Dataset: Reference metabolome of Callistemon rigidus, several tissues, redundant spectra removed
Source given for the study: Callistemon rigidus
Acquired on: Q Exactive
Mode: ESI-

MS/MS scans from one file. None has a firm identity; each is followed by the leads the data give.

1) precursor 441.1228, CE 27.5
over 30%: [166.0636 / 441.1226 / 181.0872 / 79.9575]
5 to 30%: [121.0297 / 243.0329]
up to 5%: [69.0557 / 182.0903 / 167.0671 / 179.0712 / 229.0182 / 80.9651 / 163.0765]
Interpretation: Candidate ion formulas, none certain: C20H25O9S- (85% of fragment height). Top candidate: [M-H]- of C20H26O9S. If C20H25O9S-: assigned ions: 243.0329 C10H11O5S-, 181.0872 C10H13O3-, 121.0297 C7H5O2-.

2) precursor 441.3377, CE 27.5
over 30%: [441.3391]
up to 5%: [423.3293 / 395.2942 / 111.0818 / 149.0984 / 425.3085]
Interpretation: Composition C29H45O3-; not identified further.

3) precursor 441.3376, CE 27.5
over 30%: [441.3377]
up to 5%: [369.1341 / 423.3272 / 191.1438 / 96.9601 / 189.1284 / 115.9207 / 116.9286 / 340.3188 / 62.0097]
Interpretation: Composition C29H45O3-; not identified further.

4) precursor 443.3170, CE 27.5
over 30%: [443.3160 [C28H43O4- (precursor)]]
5 to 30%: [207.0664 [C11H11O4-] / 399.3283 [C27H43O2- (CO2 lost)] / 209.0820 [C11H13O4-] / 181.0871 [C10H13O3-] / 111.0453 [C6H7O2-]]
up to 5%: [331.1559 / 287.1644 / 399.2192 / 85.0296 [C4H5O2-] / 111.0816 [C7H11O-] / 57.0345 [C3H5O-] / 271.1337 [C17H19O3-] / 272.1410]
Interpretation: Tentative composition C28H43O4-. Estimated probability 0.86.

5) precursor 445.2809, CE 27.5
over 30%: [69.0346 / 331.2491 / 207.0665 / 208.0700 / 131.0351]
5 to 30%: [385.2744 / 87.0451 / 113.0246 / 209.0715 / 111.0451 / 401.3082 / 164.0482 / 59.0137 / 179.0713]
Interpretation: Small ions: 131.0351 C5H7O4-, 113.0246 C5H5O3-, 111.0451 C6H7O2-, 87.0451 C4H7O2-, 69.0346 C4H5O-, 59.0137 C2H3O2-.

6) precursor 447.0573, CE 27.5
over 30%: [300.0279 [C15H8O7-•] / 301.0352 [C15H9O7-] / 271.0247 / 299.9919 / 315.0148]
5 to 30%: [255.0301 / 151.0038 / 243.0299 [C13H7O5-] / 270.9898 / 298.9840 / 178.9987 / 302.0389 / 163.0038 / 314.0066]
Interpretation: [M-H]- of C20H16O12; a weak lead is COc1c(OC2OCC(O)C(O)C2O)cc2c(=O)oc3c(O)c(O)cc4c(=O)oc1c2c34 or something close to it. Estimated probability 0.50.

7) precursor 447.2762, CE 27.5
over 30%: [175.0401 [C10H7O3-] / 447.2752 [C26H39O6- (precursor)] / 160.0167]
5 to 30%: [152.9960 / 133.0298 [C8H5O2-] / 78.9591 / 134.0378 [C8H6O2-•] / 279.2330 [C18H31O2-] / 271.2278 [C16H31O3-] / 161.0245 [C9H5O3-] / 132.0218 / 415.2479 / 193.0509 [C10H9O4-] / 135.0455 [C8H7O2-]]
Interpretation: Likely 16-feruloyloxypalmitic acid, COc1cc(C=CC(=O)OCCCCCCCCCCCCCCCC(=O)O)ccc1O or a close isomer (C26H40O6, [M-H]-). Estimated probability 0.72.
Possible structures for C26H40O6 [M-H]- (probability): 16-feruloyloxypalmitic acid, COc1cc(C=CC(=O)OCCCCCCCCCCCCCCCC(=O)O)ccc1O 72%; something else 28%

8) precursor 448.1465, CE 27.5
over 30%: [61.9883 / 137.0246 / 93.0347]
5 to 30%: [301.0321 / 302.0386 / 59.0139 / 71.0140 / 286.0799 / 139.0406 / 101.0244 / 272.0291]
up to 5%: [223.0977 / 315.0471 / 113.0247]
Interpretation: Small ions: 139.0406 C7H7O3-, 101.0244 C4H5O3-, 93.0347 C6H5O-, 71.0140 C3H3O2-, 59.0139 C2H3O2-.

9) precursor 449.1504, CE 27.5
over 30%: [449.1506 [C19H31O8P2- (precursor)] / 78.9591 [O3P-] / 80.9747 [H2O3P-]]
5 to 30%: [62.9642 / 385.1787 / 149.0009 [C4H6O4P-] / 355.1683 [C18H28O5P- (CH3O3P lost)] / 205.1602 [C14H21O-] / 59.0138 [C2H3O2-] / 242.9827 [C5H9O7P2-]]
up to 5%: [161.0249 / 285.1268 / 179.0123 / 57.0344]
Interpretation: C19H31O8P2-; most likely C19H32O8P2 as [M-H]-. No structure assigned. Estimated probability 0.71.

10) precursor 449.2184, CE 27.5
over 30%: [181.0871 [C10H13O3-] / 213.0769 [C10H13O5-]]
5 to 30%: [127.0766 [C7H11O2-] / 113.0973 [C7H13O-] / 195.0663 [C10H11O4-] / 111.0088 [C5H3O3-] / 99.0089 [C4H3O3-]]
up to 5%: [182.0904 / 151.0767 / 85.0295 / 169.0869 / 101.0611]
Interpretation: Tentative composition C24H33O8-. Estimated probability 0.84.

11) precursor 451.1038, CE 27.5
over 30%: [341.0668 [C18H13O7-] / 189.0195 / 109.0296 [C6H5O2-] / 217.0144 / 139.0403 [C7H7O3-]]
5 to 30%: [177.0195 [C9H5O4-] / 451.1060 [C24H19O9- (precursor)] / 311.0786 / 124.0168 [C6H4O3-•] / 123.0455 [C7H7O2-] / 167.0351 [C8H7O4-] / 191.0351 [C10H7O4-] / 190.0272 [C10H6O4-•] / 137.0247 [C7H5O3-]]
Interpretation: C24H19O9-; most likely C24H20O9 as [M-H]-. No structure assigned. Estimated probability 0.96.
Possible structures for C24H20O9 [M-H]- (probability): Cinchonain-Ib, O=C1CC(c2ccc(O)c(O)c2)c2c(cc(O)c3c2OC(c2ccc(O)c(O)c2)C(O)C3)O1 30%; cinchonain Id, O=C1CC(c2ccc(O)c(O)c2)c2c(O)cc3c(c2O1)CC(O)C(c1ccc(O)c(O)c1)O3 21%; O=C1CC(c2ccc(O)c(O)c2)c2c(cc3c(c2O)CC(O)C(c2ccc(O)c(O)c2)O3)O1 5%; something else 44%

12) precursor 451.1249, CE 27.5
over 30%: [289.0719 [C15H13O6-]]
5 to 30%: [109.0296 [C6H5O2-] / 137.0245 [C7H5O3-] / 245.0818 [C14H13O4-] / 125.0246 [C6H5O3-] / 123.0454 [C7H7O2-] / 203.0715 [C12H11O3-] / 205.0506 [C11H9O4-] / 151.0402 [C8H7O3-] / 165.0194 [C8H5O4-] / 451.1250 [C21H23O11- (precursor)] / 290.0759 / 179.0352 [C9H7O4-] / 187.0402 [C11H7O3-]]
Interpretation: [M-H]- of C21H24O11; a weak lead is Catechin 7-O-glucopyranoside, OCC1OC(Oc2cc(O)c3c(c2)OC(c2ccc(O)c(O)c2)C(O)C3)C(O)C(O)C1O or something close to it. Estimated probability 0.52.
Possible structures for C21H24O11 [M-H]- (probability): Catechin 7-O-glucopyranoside, OCC1OC(Oc2cc(O)c3c(c2)OC(c2ccc(O)c(O)c2)C(O)C3)C(O)C(O)C1O 38%; Catechin-5-O-glucoside, OCC1OC(Oc2cc(O)cc3c2CC(O)C(c2ccc(O)c(O)c2)O3)C(O)C(O)C1O 14%; something else 48%

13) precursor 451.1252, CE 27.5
over 30%: [451.1263 [C21H23O11- (precursor)] / 289.0714 [C15H13O6-] / 169.0144 [C7H5O5-] / 125.0246 [C6H5O3-]]
5 to 30%: [59.0139 [C2H3O2-] / 137.0246 [C7H5O3-] / 245.0820 [C14H13O4-] / 109.0298 [C6H5O2-] / 137.0609 [C8H9O2-] / 123.0090 / 165.0194 [C8H5O4-] / 71.0139 [C3H3O2-] / 123.0454 [C7H7O2-] / 274.0117]
Interpretation: [M-H]- of C21H24O11; a weak lead is Catechin 7-O-glucopyranoside, OCC1OC(Oc2cc(O)c3c(c2)OC(c2ccc(O)c(O)c2)C(O)C3)C(O)C(O)C1O or something close to it. Estimated probability 0.51.
Possible structures for C21H24O11 [M-H]- (probability): Catechin 7-O-glucopyranoside, OCC1OC(Oc2cc(O)c3c(c2)OC(c2ccc(O)c(O)c2)C(O)C3)C(O)C(O)C1O 26%; Catechin-5-O-glucoside, OCC1OC(Oc2cc(O)cc3c2CC(O)C(c2ccc(O)c(O)c2)O3)C(O)C(O)C1O 14%; Catechin 4'-O-glucopyranoside, OCC1OC(Oc2ccc(C3Oc4cc(O)cc(O)c4CC3O)cc2O)C(O)C(O)C1O 3%; something else 57%

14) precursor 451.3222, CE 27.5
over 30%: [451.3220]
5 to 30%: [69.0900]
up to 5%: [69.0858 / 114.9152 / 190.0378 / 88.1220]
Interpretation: Tentative composition C30H43O3-.

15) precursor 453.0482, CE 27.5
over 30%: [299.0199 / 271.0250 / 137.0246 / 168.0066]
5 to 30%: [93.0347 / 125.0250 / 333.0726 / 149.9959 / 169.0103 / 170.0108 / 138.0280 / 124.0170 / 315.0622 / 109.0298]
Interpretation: Small ions: 125.0250 C6H5O3-, 109.0298 C6H5O2-, 93.0347 C6H5O-.

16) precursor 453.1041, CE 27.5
over 30%: [453.1041 [C20H21O12- (precursor)] / 169.0144 [C7H5O5-] / 125.0246 [C6H5O3-]]
5 to 30%: [124.0168 [C6H4O3-•] / 123.0089 / 313.0568 [C13H13O9-] / 139.0403 [C7H7O3-] / 107.0140 / 151.0038 / 168.0067 [C7H4O5-•]]
up to 5%: [139.0038 / 183.0301 [C8H7O5-] / 140.0117 [C6H4O4-•] / 71.0138 [C3H3O2-]]
Interpretation: [M-H]- of C20H22O12; a weak lead is COc1cc(O)cc(OC2OC(COC(=O)c3cc(O)c(O)c(O)c3)C(O)C(O)C2O)c1 or something close to it. Estimated probability 0.52.

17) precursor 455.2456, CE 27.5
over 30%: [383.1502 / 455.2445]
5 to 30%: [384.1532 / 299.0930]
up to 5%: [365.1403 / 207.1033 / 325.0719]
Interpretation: Candidate ion formulas, none certain: C27H35O6- (71% of fragment height).

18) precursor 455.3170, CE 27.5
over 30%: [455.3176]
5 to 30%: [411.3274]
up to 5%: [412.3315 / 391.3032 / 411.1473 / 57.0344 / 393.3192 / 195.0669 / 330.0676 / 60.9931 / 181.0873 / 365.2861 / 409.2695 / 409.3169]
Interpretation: Losses from the precursor: CO2 to 411.3274. Candidate ion formulas, none certain: C29H43O4- (47% of fragment height).

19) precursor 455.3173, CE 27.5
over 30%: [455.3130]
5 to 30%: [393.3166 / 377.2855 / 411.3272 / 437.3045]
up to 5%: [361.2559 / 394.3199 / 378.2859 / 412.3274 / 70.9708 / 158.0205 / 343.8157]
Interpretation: Losses from the precursor: CO2 to 411.3272. Candidate ion formulas, none certain: C29H43O4- (52% of fragment height). If C29H43O4-: fragment formulas: 411.3272 C28H43O2-, 393.3166 C28H41O-, 377.2855 C27H37O-.

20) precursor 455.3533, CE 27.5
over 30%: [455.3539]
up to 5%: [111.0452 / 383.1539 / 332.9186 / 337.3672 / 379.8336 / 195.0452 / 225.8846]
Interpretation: Composition C30H47O3-; not identified further.

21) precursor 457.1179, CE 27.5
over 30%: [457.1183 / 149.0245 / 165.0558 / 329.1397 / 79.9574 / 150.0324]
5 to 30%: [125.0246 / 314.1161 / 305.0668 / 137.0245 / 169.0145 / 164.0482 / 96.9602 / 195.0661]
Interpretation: Candidate ion formulas, none certain: C20H25O10S- (94% of fragment height). Top candidate: [M-H]- of C20H26O10S. If C20H25O10S-: peaks explained: 329.1397 C19H21O5-, 305.0668 C15H13O7-, 195.0661 C10H11O4-, 169.0145 C7H5O5-, 165.0558 C9H9O3-, 149.0245 C8H5O3-, 137.0245 C7H5O3-, 125.0246 C6H5O3-, 96.9602 HO4S-.

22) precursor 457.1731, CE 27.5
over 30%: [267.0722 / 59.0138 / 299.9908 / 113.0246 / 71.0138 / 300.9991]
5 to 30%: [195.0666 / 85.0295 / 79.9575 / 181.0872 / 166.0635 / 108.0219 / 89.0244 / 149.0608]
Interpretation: Small ions: 113.0246 C5H5O3-, 89.0244 C3H5O3-, 85.0295 C4H5O2-, 71.0138 C3H3O2-, 59.0138 C2H3O2-.

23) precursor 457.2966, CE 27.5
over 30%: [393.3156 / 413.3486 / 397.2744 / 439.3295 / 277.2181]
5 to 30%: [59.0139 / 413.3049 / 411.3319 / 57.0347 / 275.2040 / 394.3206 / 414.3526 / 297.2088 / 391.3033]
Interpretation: Composition C28H41O5-; not identified further.

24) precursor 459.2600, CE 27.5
over 30%: [59.0138 [C2H3O2-]]
5 to 30%: [399.1451 / 89.0246 [C3H5O3-] / 71.0138 [C3H3O2-] / 135.0457 [C8H7O2-] / 119.0350 [C4H7O4-]]
up to 5%: [101.0244 [C4H5O3-] / 296.0690 / 113.0246 / 323.0920 / 309.1132 / 109.0296 / 179.0561 / 137.0246]
Interpretation: C23H39O9-; most likely C23H40O9 as [M-H]-. No structure assigned. Estimated probability 0.71.

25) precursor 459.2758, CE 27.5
over 30%: [459.2763 [C27H39O6- (precursor)]]
5 to 30%: [415.2824 / 397.2740 [C26H37O3- (CH2O3 lost)] / 341.2846 [C24H37O-] / 59.0139 [C2H3O2-] / 69.0346 [C4H5O-] / 371.2967 [C25H39O2- (C2O4 lost)] / 115.9207 / 91.0403 [C3H7O3-] / 369.2784 / 249.2225 [C17H29O-] / 413.3067 / 293.2131 [C18H29O3-] / 113.0244 [C5H5O3-]]
Interpretation: C27H39O6-; most likely C27H40O6 as [M-H]-. No structure assigned. Estimated probability 0.81.
Possible structures for C27H40O6 [M-H]- (probability): petrosaspongiolide m, CC(=O)OC1OC(C2=CC(=O)OC2O)CC2C1CCC1C2(C)CCC2C(C)(C)CCCC21C 20%; CCC1C(=O)C2C3CCC(C(C)CC(C(=O)O)C(=O)O)C3(C)CCC2C2(C)CCC(=O)CC12 6%; Fornicatin B, C=C(C)C1CC(O)C2=C(C(=O)CC3(C)C(C(C)CCC(=O)O)CCC23C)C1(C)CCC(=O)O 5%; something else 69%

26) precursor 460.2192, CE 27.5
over 30%: [71.0138 [C3H3O2-] / 59.0138 [C2H3O2-] / 161.0457 [C6H9O5-] / 101.0245 [C4H5O3-] / 285.0411 / 89.0246 [C3H5O3-] / 196.0201 / 113.0245 [C5H5O3-] / 299.0565 / 211.0433 / 85.0295 [C4H5O2-] / 180.9971 / 152.0120 [C7H4O4-•] / 145.0298 [C9H5O2-]]
Interpretation: Tentative composition C21H34NO10-. Estimated probability 0.87.

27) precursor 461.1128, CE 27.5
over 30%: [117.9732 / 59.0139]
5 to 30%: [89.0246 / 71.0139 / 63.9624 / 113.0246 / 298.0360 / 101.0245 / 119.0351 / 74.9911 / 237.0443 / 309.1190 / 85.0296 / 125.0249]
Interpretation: Small ions: 125.0249 C6H5O3-, 119.0351 C4H7O4-, 113.0246 C5H5O3-, 101.0245 C4H5O3-, 89.0246 C3H5O3-, 85.0296 C4H5O2-, 71.0139 C3H3O2-, 59.0139 C2H3O2-. Candidate ion formulas, none certain: C19H25O11S- (100% of fragment height).

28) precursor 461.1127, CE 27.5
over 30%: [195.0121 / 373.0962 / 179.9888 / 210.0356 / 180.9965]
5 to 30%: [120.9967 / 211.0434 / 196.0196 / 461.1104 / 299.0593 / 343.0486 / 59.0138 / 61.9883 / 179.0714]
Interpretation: Losses from the precursor: C6H10O5 to 299.0593. Small ions: 59.0138 C2H3O2-. Candidate ion formulas, none certain: C19H25O11S- (97% of fragment height).

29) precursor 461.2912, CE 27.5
over 30%: [461.2923 [C27H41O6- (precursor)]]
5 to 30%: [417.3007 [C26H41O4- (CO2 lost)] / 399.2902 [C26H39O3- (CH2O3 lost)] / 225.0778 [C11H13O5-] / 59.0138 [C2H3O2-] / 341.2839 / 181.0872 [C10H13O3-] / 373.3126 [C25H41O2- (C2O4 lost)]]
up to 5%: [111.0453 [C6H7O2-] / 207.0668 [C11H11O4-] / 371.2964 [C25H39O2- (C2H2O4 lost)] / 163.1131 [C11H15O-] / 357.2810 [C24H37O2-] / 353.2851 [C25H37O-]]
Interpretation: C27H41O6-; most likely C27H42O6 as [M-H]-. No structure assigned. Estimated probability 0.83.
Possible structures for C27H42O6 [M-H]- (probability): CC(=O)OCC1(C(=O)O)CCC2(C)C(CCC3C4(C)CCC(O)C(C)(C)C4CCC32C)C1=O 20%; CCC1C(O)C2C3CCC(C(C)CC(C(=O)O)C(=O)O)C3(C)CCC2C2(C)CCC(=O)CC12 20%; something else 60%
